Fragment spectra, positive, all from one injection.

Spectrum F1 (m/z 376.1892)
'84.0802': 4 [C5H10N+],
'86.0955': 18 [C5H12N+],
'91.0529': 3,
'116.0702': 28 [C5H10NO2+],
'120.0805': 5 [C8H10N+],
'129.1023': 9 [C6H13N2O+],
'136.0746': 34 [C8H10NO+],
'137.0779': 4,
'143.1175': 3,
'157.0952': 6 [C7H13N2O2+],
'171.1147': 8 [C13H15+],
'205.1235': 6 [C13H17O2+],
'233.1295': 100 [C13H17N2O2+],
'234.1347': 8,
'261.1250': 54,
'262.1278': 7,
'270.1810': 3,
'279.1364': 21,
'374.2092': 2,
'376.1902': 12 [precursor]
Call: Likely Pro-Tyr-Pro, O=C(NC(Cc1ccc(O)cc1)C(=O)N1CCCC1C(=O)O)C1CCCN1 or a close isomer (C19H25N3O5, [M+H]+). Confidence 0.72. Eluted at 67 s.
Candidates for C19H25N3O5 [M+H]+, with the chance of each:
  Pro-Tyr-Pro, O=C(NC(Cc1ccc(O)cc1)C(=O)N1CCCC1C(=O)O)C1CCCN1, p=0.72
  not listed, p=0.28

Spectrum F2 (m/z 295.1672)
'84.0795': 5 [C5H10N+],
'86.0953': 100 [C5H12N+],
'87.1008': 6,
'91.0540': 2,
'98.0570': 2,
'101.0687': 3,
'110.0687': 3,
'120.0788': 7,
'123.0422': 4 [C7H7O2+],
'129.1021': 6 [C6H13N2O+],
'136.0758': 11 [C8H10NO+],
'139.0884': 2,
'147.1010': 2,
'156.0773': 3,
'165.0522': 4,
'166.0891': 3,
'178.0896': 7,
'182.0815': 13 [C9H12NO3+],
'187.1074': 3,
'235.1064': 3,
'244.1651': 4,
'266.1512': 2,
'289.0749': 2,
'291.0844': 2
Call: [M+H]+ of C15H22N2O4; a weak lead is H-Leu-Tyr-OH, CC(C)CC(N)C(=O)NC(Cc1ccc(O)cc1)C(=O)O or something close to it. Confidence 0.66. Eluted at 68 s.
Candidates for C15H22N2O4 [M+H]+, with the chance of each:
  H-Leu-Tyr-OH, CC(C)CC(N)C(=O)NC(Cc1ccc(O)cc1)C(=O)O, p=0.66
  Ile-Tyr, CCC(C)C(N)C(=O)NC(Cc1ccc(O)cc1)C(=O)O, p=0.12
  not listed, p=0.22

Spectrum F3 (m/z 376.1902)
'84.0811': 2,
'86.0950': 11 [C5H12N+],
'87.0998': 3,
'91.0537': 3,
'110.0713': 3,
'116.0697': 23 [C5H10NO2+],
'119.0483': 3,
'120.0797': 3,
'129.1020': 7 [C6H13N2O+],
'136.0757': 31 [C8H10NO+],
'137.0786': 2,
'157.0953': 5 [C7H13N2O2+],
'171.1129': 6 [C8H15N2O2+],
'205.1203': 4,
'225.1604': 2,
'233.1297': 100,
'234.1326': 9,
'244.1278': 2,
'261.1249': 43 [C14H17N2O3+],
'262.1299': 8,
'270.1789': 6,
'279.1358': 16,
'376.1893': 11 [precursor]
Call: Likely Pro-Tyr-Pro, O=C(NC(Cc1ccc(O)cc1)C(=O)N1CCCC1C(=O)O)C1CCCN1 or a close isomer (C19H25N3O5, [M+H]+). Confidence 0.72. Eluted at 68 s.
Candidates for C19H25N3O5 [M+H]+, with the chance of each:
  Pro-Tyr-Pro, O=C(NC(Cc1ccc(O)cc1)C(=O)N1CCCC1C(=O)O)C1CCCN1, p=0.72
  not listed, p=0.28

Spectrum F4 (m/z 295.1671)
'79.0556': 2,
'84.0811': 6 [C5H10N+],
'86.0957': 100 [C5H12N+],
'87.0979': 5,
'110.0709': 3,
'119.0498': 6 [C8H7O+],
'120.0812': 8 [C8H10N+],
'121.0613': 3,
'122.0712': 2,
'123.0423': 3,
'129.1028': 6 [C6H13N2O+],
'136.0749': 18 [C8H10NO+],
'137.0785': 2,
'160.0780': 3,
'163.0871': 3,
'165.0553': 7 [C9H9O3+],
'166.0847': 3,
'167.0823': 4,
'178.0833': 3,
'181.1010': 3,
'182.0816': 16 [C9H12NO3+],
'187.1077': 9 [C8H15N2O3+],
'211.1426': 2,
'235.1184': 3,
'244.1672': 3,
'249.1618': 3,
'258.1138': 3,
'295.1669': 6 [precursor]
Call: [M+H]+ of C15H22N2O4; a weak lead is H-Leu-Tyr-OH, CC(C)CC(N)C(=O)NC(Cc1ccc(O)cc1)C(=O)O or something close to it. Confidence 0.66. Eluted at 68 s.
Candidates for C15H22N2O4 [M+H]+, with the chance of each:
  H-Leu-Tyr-OH, CC(C)CC(N)C(=O)NC(Cc1ccc(O)cc1)C(=O)O, p=0.66
  Ile-Tyr, CCC(C)C(N)C(=O)NC(Cc1ccc(O)cc1)C(=O)O, p=0.12
  not listed, p=0.22

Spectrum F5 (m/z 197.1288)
'84.0407': 9,
'84.0617': 5,
'84.0799': 22 [C5H10N+],
'86.0971': 23 [C5H12N+],
'95.0613': 5 [C5H7N2+],
'96.0816': 5 [C6H10N+],
'100.0728': 5,
'101.1081': 5 [C5H13N2+],
'107.0567': 5,
'112.1117': 26 [C7H14N+],
'116.0698': 15 [C5H10NO2+],
'120.0794': 34 [C8H10N+],
'124.1104': 7 [C8H14N+],
'125.0851': 6,
'126.0538': 7 [C6H8NO2+],
'129.0988': 6,
'134.0972': 13 [C9H12N+],
'136.0844': 5,
'139.1300': 5,
'141.1391': 8 [C8H17N2+],
'147.0903': 6 [C9H11N2+],
'152.1086': 5,
'153.0653': 19 [C7H9N2O2+],
'170.1360': 8,
'180.1009': 5 [C10H14NO2+],
'183.0162': 6,
'185.0592': 5,
'197.1298': 100 [precursor]
Call: Tentative composition C10H17N2O2+. Confidence 0.86. Eluted at 69 s.

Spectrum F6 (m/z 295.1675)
'84.0441': 3,
'84.0792': 6 [C5H10N+],
'86.0961': 100 [C5H12N+],
'87.1010': 4,
'103.0497': 3,
'110.0737': 3,
'113.1081': 3,
'120.0810': 11 [C8H10N+],
'121.0843': 5,
'129.1003': 10 [C6H13N2O+],
'130.0663': 6 [C9H8N+],
'136.0734': 17,
'144.0758': 3,
'147.1140': 4 [C6H15N2O2+],
'157.1298': 3,
'165.0521': 7,
'166.0881': 6,
'178.0831': 8,
'182.0798': 17 [C9H12NO3+],
'187.1073': 6 [C8H15N2O3+],
'195.0810': 3,
'206.0457': 3,
'234.1266': 3,
'240.1363': 3,
'244.1686': 3,
'265.1194': 3,
'284.1614': 4,
'295.1650': 8 [precursor]
Call: [M+H]+ of C15H22N2O4; a weak lead is H-Leu-Tyr-OH, CC(C)CC(N)C(=O)NC(Cc1ccc(O)cc1)C(=O)O or something close to it. Likely class: Carboxylic acids and derivatives. Confidence 0.65. Eluted at 69 s.
Candidates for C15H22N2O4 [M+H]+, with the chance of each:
  H-Leu-Tyr-OH, CC(C)CC(N)C(=O)NC(Cc1ccc(O)cc1)C(=O)O, p=0.65
  Ile-Tyr, CCC(C)C(N)C(=O)NC(Cc1ccc(O)cc1)C(=O)O, p=0.12
  not listed, p=0.23

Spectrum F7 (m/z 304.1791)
'84.0771': 5,
'86.0950': 79 [C5H12N+],
'91.0542': 16 [C7H7+],
'98.0574': 7,
'102.0527': 5,
'110.0705': 12 [C5H8N3+],
'116.0678': 8,
'120.0808': 27 [C8H10N+],
'126.0946': 5,
'130.0642': 5 [C9H8N+],
'130.0861': 5 [C6H12NO2+],
'137.0802': 5,
'144.0799': 5 [C10H10N+],
'147.1113': 6,
'156.0744': 8,
'172.0776': 5,
'172.1099': 6,
'189.1218': 18,
'199.1823': 26,
'200.1121': 18 [C7H14N5O2+],
'200.1860': 9,
'217.1374': 13,
'227.1754': 9,
'244.1510': 4,
'245.1288': 52 [C14H17N2O2+],
'248.1550': 5,
'287.1481': 12 [C15H19N4O2+],
'304.1780': 100 [precursor]
Call: Likely formula C15H21N5O2 ([M+H]+, ion C15H22N5O2+). Confidence 0.75. Eluted at 69 s.
Candidates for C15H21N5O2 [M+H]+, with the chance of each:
  N=C(N)NCCCC1NC(=O)C(Cc2ccccc2)NC1=O, p=0.41
  not listed, p=0.59

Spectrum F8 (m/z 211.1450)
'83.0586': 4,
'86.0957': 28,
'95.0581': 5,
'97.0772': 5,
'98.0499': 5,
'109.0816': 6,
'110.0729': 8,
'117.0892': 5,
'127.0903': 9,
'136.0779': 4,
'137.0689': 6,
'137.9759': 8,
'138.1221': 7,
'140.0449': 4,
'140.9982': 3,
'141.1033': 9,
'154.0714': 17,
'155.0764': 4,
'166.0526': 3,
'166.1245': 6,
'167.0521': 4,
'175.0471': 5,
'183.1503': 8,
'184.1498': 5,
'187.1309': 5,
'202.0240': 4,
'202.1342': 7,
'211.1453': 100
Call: Tentative composition C11H19N2O2+. Eluted at 69 s.

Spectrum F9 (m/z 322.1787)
'103.0541': 3,
'120.0802': 100 [C8H10N+],
'121.0818': 5,
'219.1503': 51 [C13H19N2O+],
'220.1509': 5,
'223.1094': 50,
'224.1116': 4,
'247.1441': 12 [C14H19N2O2+],
'322.1828': 6
Call: Likely Val-Phe-Gly, CC(C)C(N)C(=O)NC(Cc1ccccc1)C(=O)NCC(=O)O or a close isomer (C16H23N3O4, [M+H]+). Confidence 0.79. Eluted at 70 s.
Candidates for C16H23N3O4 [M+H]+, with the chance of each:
  Val-Phe-Gly, CC(C)C(N)C(=O)NC(Cc1ccccc1)C(=O)NCC(=O)O, p=0.79
  not listed, p=0.21

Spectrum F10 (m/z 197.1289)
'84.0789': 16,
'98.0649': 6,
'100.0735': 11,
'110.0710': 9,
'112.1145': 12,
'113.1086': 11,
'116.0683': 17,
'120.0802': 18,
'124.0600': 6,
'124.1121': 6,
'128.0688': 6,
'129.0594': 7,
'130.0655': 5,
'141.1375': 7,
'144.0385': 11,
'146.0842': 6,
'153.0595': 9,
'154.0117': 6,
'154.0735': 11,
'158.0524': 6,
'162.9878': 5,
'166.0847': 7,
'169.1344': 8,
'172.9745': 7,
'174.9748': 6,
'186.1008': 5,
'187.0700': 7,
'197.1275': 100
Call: Tentative composition C10H17N2O2+. This scan alone may not settle the call. Eluted at 70 s.

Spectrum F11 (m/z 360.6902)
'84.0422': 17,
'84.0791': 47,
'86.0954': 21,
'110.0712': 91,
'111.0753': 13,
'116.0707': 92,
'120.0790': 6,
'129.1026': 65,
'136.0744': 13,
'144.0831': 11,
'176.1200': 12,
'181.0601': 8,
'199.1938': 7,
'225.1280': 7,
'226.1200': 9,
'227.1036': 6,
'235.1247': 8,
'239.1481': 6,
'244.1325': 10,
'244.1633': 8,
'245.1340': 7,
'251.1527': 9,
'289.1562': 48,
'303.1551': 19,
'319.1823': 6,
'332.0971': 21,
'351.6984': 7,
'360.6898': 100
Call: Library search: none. No formula scored well. Small ions: 116.0707 C5H10NO2+, 86.0954 C5H12N+, 84.0791 C5H10N+. Possible markers: 86.0954 (leucine or isoleucine immonium), 84.0791 (lysine or pipecolate immonium). Eluted at 70 s.

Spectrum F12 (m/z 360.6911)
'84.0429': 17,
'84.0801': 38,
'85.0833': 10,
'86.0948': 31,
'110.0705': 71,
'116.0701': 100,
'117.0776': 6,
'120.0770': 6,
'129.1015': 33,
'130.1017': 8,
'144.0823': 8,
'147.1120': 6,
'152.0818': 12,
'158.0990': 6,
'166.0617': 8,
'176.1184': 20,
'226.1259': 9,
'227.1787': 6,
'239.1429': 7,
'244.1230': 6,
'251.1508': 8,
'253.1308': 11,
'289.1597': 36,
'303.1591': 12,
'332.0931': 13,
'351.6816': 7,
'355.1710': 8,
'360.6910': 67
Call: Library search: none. No formula scored well. Small ions: 116.0701 C5H10NO2+, 86.0948 C5H12N+, 84.0801 C5H10N+. Possible markers: 86.0948 (leucine or isoleucine immonium), 84.0801 (lysine or pipecolate immonium). Eluted at 71 s.

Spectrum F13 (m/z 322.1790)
'103.0524': 2,
'120.0802': 100 [C8H10N+],
'121.0834': 6,
'219.1498': 76 [C13H19N2O+],
'220.1542': 8,
'223.1088': 77 [C11H15N2O3+],
'224.1130': 8,
'247.1451': 19 [C14H19N2O2+],
'248.1472': 2,
'322.1787': 3 [precursor]
Call: Likely Val-Phe-Gly, CC(C)C(N)C(=O)NC(Cc1ccccc1)C(=O)NCC(=O)O or a close isomer (C16H23N3O4, [M+H]+). Confidence 0.79. Eluted at 72 s.
Candidates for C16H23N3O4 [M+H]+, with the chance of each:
  Val-Phe-Gly, CC(C)C(N)C(=O)NC(Cc1ccccc1)C(=O)NCC(=O)O, p=0.79
  not listed, p=0.21

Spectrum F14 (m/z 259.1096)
'84.0430': 24 [C4H6NO+],
'84.0795': 9 [C5H10N+],
'86.0951': 16,
'87.0984': 5,
'91.0531': 15 [C7H7+],
'110.0704': 8,
'120.0800': 100 [C8H10N+],
'126.0789': 5,
'129.1036': 6,
'130.0497': 13 [C5H8NO3+],
'130.0645': 10 [C9H8N+],
'132.0773': 6,
'136.0764': 6 [C8H10NO+],
'138.0636': 7,
'144.0782': 7,
'146.0583': 11 [C9H8NO+],
'156.0779': 7,
'169.1322': 6,
'186.0945': 10,
'188.0735': 17,
'197.1292': 13,
'203.0797': 13 [C11H11N2O2+],
'203.1253': 6,
'227.7594': 5,
'231.1127': 18 [C13H15N2O2+],
'232.1184': 10,
'245.0986': 11,
'259.1124': 9
Call: Tentative composition C14H15N2O3+. Confidence 0.64. Eluted at 72 s.

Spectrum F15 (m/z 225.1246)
'84.0434': 21 [C4H6NO+],
'84.0774': 17,
'86.0968': 39 [C5H12N+],
'96.0415': 6,
'111.0958': 7,
'113.1052': 5,
'117.0724': 7,
'119.0723': 7,
'121.0853': 9 [C5H13O3+],
'122.0907': 7,
'132.0771': 5,
'134.0960': 60 [C9H12N+],
'136.0710': 9,
'143.0749': 12,
'144.0786': 33,
'149.0631': 12,
'155.0898': 6,
'158.9963': 6,
'161.1075': 100 [C10H13N2+],
'165.1056': 7,
'179.0899': 9,
'181.1054': 8,
'185.1301': 7,
'187.1101': 8,
'194.1194': 7,
'196.1444': 10,
'197.1322': 49,
'208.0999': 8
Call: Tentative composition C11H17N2O3+. Confidence 0.59. Eluted at 73 s.
Candidates, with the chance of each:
  Pyroglutamylleucine, CC(C)CC(NC(=O)C1CCC(=O)N1)C(=O)O as [M+H-H2O]+, p=0.06
  2-amino-3-[4-(2-amino-1-hydroxyethyl)phenyl]propanoic acid, NCC(O)c1ccc(CC(N)C(=O)O)cc1 as [M+H]+, p=0.04
  not listed, p=0.90

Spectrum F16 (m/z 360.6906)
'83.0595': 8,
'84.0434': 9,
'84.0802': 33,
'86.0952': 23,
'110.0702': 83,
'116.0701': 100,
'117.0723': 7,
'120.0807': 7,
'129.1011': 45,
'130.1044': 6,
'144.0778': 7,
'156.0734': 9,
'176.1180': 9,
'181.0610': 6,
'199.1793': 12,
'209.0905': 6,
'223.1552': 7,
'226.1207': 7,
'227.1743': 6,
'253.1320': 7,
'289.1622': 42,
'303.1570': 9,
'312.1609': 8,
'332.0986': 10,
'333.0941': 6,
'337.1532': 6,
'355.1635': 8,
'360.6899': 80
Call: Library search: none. No formula scored well. Small ions: 116.0701 C5H10NO2+, 86.0952 C5H12N+, 84.0802 C5H10N+. Possible markers: 86.0952 (leucine or isoleucine immonium), 84.0802 (lysine or pipecolate immonium). Eluted at 73 s.

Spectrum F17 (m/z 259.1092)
'84.0441': 23 [C4H6NO+],
'84.0804': 14 [C5H10N+],
'86.0952': 28,
'91.0531': 10 [C7H7+],
'110.0688': 5,
'120.0806': 100 [C8H10N+],
'125.0696': 10 [C6H9N2O+],
'127.0873': 5 [C6H11N2O+],
'129.0984': 9,
'130.0664': 9 [C9H8N+],
'132.0407': 5,
'132.0773': 5,
'146.0602': 5 [C9H8NO+],
'153.0678': 5,
'156.0786': 8,
'157.0780': 5,
'164.1115': 5,
'169.1346': 5,
'188.0724': 12,
'197.1255': 8,
'203.0809': 7 [C11H11N2O2+],
'227.1202': 6,
'229.1624': 5,
'231.1141': 49 [C13H15N2O2+],
'232.1156': 5,
'234.1464': 6,
'245.0909': 21 [C13H13N2O3+],
'259.1094': 18 [precursor]
Call: Tentative composition C14H15N2O3+. Confidence 0.64. Eluted at 73 s.

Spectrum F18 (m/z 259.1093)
'84.0438': 31 [C4H6NO+],
'84.0803': 12 [C5H10N+],
'86.0955': 28,
'91.0523': 8,
'103.0529': 5 [C8H7+],
'110.0696': 6,
'120.0798': 100 [C8H10N+],
'129.1026': 6,
'130.0646': 11 [C9H8N+],
'132.0807': 5 [C9H10N+],
'144.0771': 7,
'146.0594': 11 [C9H8NO+],
'147.1109': 6,
'155.0789': 5,
'156.0803': 5 [C11H10N+],
'157.0774': 5 [C10H9N2+],
'170.0609': 5 [C11H8NO+],
'175.0865': 7 [C10H11N2O+],
'186.0880': 9,
'188.0715': 19 [C11H10NO2+],
'197.1061': 5 [C13H13N2+],
'197.1323': 9,
'203.0846': 7,
'231.1132': 47 [C13H15N2O2+],
'232.1163': 5,
'243.1180': 5,
'245.0930': 16 [C13H13N2O3+],
'259.1094': 15 [precursor]
Call: Tentative composition C14H15N2O3+. Confidence 0.64. Eluted at 73 s.

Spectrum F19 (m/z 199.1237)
'79.0522': 2,
'84.9600': 4,
'86.0543': 2,
'86.0949': 5,
'91.0512': 7,
'103.0546': 6 [C8H7+],
'104.0612': 2,
'105.0686': 100 [C8H9+],
'106.0725': 11,
'111.0232': 2,
'130.0418': 2,
'146.1076': 2,
'153.0463': 10,
'153.0661': 5,
'155.1111': 3,
'159.0876': 3,
'162.0500': 2,
'164.0466': 4,
'167.0419': 11,
'170.0750': 3,
'171.0040': 4,
'173.0545': 3,
'175.0413': 3,
'176.0580': 11,
'178.0568': 2,
'184.0975': 2,
'185.0598': 4,
'199.1241': 65 [precursor]
Call: Likely formula C13H14N2 ([M+H]+, ion C13H15N2+). This scan alone may not settle the call. Confidence 0.78. Eluted at 76 s.
Candidates, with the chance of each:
  1-[(3-methylphenyl)methyl]pyridin-4-imine, Cc1cccc(Cn2ccc(=N)cc2)c1 as [M+H]+, p=0.13
  1-[(3-methylphenyl)methyl]pyridin-1-ium-2-amine, Cc1cccc(C[n+]2ccccc2N)c1 as [M]+, p=0.08
  N-(2-ethylphenyl)-1-(1H-pyrrol-2-yl)methanimine, CCc1ccccc1N=Cc1ccc[nH]1 as [M+H]+, p=0.07
  not listed, p=0.72

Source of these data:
Species: Escherichia coli
Mass spectrometer: maXis 4G
Study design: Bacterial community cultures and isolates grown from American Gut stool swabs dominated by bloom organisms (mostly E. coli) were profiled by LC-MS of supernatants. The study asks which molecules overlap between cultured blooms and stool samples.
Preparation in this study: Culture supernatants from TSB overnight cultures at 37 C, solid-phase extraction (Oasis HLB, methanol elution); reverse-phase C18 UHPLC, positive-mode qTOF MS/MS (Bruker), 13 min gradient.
Medium: tryptic soy broth
Extract: solid-phase extraction, methanol eluate
Material: culture supernatant
Project: AMG Bloom Attack
